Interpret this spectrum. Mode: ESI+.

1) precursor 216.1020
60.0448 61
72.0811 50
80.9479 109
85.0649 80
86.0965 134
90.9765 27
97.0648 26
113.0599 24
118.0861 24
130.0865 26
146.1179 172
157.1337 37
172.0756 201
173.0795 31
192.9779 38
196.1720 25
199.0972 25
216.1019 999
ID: Tentative composition C13H14NO2+. tR 126 s.

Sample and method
Organism: Homo sapiens
Instrument: Q Exactive
Preparation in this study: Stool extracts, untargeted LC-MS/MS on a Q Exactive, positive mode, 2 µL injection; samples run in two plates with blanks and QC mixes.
Material: stool
Method: positive mode, Q Exactive
Clinical group: schizophrenia
Data set: Schizophrenia and aging study
